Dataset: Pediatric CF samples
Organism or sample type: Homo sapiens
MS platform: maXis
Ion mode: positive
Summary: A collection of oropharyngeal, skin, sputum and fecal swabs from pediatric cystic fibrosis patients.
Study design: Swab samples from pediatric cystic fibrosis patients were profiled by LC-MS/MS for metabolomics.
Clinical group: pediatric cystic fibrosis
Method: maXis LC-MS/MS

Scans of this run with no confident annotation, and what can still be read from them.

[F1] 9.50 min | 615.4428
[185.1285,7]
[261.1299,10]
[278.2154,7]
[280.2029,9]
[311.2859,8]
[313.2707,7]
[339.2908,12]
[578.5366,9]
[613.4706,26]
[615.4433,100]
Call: Best ion formula, uncertain: C32H64NaO9+. Another ion of the same compound would help confirm this.

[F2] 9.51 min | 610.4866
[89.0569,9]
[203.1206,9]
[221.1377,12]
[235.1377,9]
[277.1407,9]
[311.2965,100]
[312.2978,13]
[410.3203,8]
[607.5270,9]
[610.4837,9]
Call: The ion is C32H68NO9+. This scan alone may not settle the call.

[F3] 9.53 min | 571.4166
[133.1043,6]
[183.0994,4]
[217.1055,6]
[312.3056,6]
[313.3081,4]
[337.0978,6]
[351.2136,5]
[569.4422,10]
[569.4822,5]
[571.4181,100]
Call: Best ion formula, uncertain: C30H60NaO8+.

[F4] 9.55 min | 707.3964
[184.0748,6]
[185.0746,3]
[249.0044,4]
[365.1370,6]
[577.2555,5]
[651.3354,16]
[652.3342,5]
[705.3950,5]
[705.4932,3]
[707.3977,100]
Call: Precursor loses C4H8 to 651.3354.

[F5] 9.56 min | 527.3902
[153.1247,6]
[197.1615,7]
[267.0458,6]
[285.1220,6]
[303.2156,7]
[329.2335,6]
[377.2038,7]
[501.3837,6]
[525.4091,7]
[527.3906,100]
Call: The ion is C28H56NaO7+. Another ion of the same compound would help confirm this.

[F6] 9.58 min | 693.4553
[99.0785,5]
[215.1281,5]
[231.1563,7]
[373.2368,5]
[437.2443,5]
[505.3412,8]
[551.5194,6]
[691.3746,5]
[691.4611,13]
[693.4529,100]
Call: The ion is C37H66NaO10+. This scan alone may not settle the call.

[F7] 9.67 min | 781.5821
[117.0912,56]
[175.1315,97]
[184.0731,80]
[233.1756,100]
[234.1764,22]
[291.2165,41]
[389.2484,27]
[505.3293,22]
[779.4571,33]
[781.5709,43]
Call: Fragments with one fitting formula: 117.0912 C6H13O2+.

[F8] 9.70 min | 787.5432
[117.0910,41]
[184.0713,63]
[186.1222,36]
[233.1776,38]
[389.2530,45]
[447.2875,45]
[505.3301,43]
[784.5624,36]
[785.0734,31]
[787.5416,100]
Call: Fragments with one fitting formula: 117.0910 C6H13O2+.

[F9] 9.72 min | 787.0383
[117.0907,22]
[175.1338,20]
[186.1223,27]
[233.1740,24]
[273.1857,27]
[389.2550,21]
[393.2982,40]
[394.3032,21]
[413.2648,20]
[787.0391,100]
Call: Fragments with one fitting formula: 117.0907 C6H13O2+.

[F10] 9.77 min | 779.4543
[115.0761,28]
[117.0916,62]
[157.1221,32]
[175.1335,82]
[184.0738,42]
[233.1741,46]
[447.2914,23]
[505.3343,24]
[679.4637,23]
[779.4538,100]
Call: Fragments with one fitting formula: 157.1221 C9H17O2+.

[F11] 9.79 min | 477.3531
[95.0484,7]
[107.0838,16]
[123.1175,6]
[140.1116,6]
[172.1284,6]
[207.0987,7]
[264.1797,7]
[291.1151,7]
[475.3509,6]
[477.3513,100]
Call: No confident match or formula.

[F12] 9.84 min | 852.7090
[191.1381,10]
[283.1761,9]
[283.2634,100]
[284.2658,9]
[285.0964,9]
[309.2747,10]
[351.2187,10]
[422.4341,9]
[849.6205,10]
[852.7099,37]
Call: Best ion formula, uncertain: C54H94NO6+.
Annotated peaks: 852.7099: C54H94NO6+ precursor; 422.4341: C28H56NO+; 351.2187: C23H29NO2+•; 283.2634: C18H35O2+

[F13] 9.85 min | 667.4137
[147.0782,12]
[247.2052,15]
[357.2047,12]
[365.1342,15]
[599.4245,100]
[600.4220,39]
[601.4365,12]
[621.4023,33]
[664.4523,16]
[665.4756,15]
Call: Best ion formula, uncertain: C38H60NaO8+. This scan alone may not settle the call.
Annotated peaks: 365.1342: C20H22NaO5+; 357.2047: C22H29O4+; 247.2052: C17H27O+; 147.0782: C8H12NaO+

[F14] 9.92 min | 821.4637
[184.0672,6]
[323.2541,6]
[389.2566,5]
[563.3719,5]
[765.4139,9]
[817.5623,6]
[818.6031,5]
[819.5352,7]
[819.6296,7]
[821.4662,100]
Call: Best ion formula, uncertain: C42H70NaO14+.
Annotated peaks: 821.4662: C42H70NaO14+ precursor; 323.2541: C18H36NaO3+

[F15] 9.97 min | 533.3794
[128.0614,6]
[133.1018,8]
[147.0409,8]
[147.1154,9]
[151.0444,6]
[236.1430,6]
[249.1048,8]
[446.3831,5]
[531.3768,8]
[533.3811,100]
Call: Best ion formula, uncertain: C30H54NaO6+. Another ion of the same compound would help confirm this.
